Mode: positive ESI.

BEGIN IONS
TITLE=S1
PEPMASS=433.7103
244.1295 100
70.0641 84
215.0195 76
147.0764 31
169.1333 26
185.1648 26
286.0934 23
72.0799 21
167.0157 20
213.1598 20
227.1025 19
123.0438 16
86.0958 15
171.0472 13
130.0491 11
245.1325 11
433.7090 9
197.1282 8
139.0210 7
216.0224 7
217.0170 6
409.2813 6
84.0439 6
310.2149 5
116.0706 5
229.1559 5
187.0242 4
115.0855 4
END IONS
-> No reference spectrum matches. No formula scored well. Small ions: 169.1333 C9H17N2O+, 147.0764 C5H11N2O3+, 130.0491 C5H8NO3+, 123.0438 C7H7O2+, 116.0706 C5H10NO2+, 86.0958 C5H12N+, 84.0439 C4H6NO+, 72.0799 C4H10N+. Elutes at 375 s.

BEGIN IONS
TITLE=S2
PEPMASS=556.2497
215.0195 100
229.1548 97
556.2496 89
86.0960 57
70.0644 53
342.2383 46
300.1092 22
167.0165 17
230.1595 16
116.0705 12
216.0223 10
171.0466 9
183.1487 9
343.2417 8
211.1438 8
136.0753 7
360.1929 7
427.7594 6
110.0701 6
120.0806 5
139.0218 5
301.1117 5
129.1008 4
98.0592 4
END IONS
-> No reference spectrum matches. No formula scored well. Small ions: 136.0753 C8H10NO+, 116.0705 C5H10NO2+, 86.0960 C5H12N+, 70.0644 C4H8N+. Often a marker: 86.0960 (leucine or isoleucine immonium), 70.0644 (proline immonium); isomers are possible. Elutes at 375 s.

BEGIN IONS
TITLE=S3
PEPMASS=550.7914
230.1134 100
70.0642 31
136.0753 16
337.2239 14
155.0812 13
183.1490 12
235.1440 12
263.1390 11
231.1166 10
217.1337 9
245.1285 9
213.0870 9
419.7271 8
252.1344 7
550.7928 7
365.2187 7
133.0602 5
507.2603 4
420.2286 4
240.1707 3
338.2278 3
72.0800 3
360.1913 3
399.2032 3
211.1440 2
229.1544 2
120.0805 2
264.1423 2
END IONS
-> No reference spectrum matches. No formula scored well. Small ions: 155.0812 C7H11N2O2+, 136.0753 C8H10NO+, 70.0642 C4H8N+. Often a marker: 136.0753 (tyrosine immonium), 70.0642 (proline immonium); isomers are possible. Elutes at 370 s.

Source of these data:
Organism or sample type: Burkholderia cenocepacia
Instrument: impact II
This injection: medium: M9 minimal medium; method: positive mode, impact II; strain: J2315; extract: C18 SPE; genotype: wild type
Study: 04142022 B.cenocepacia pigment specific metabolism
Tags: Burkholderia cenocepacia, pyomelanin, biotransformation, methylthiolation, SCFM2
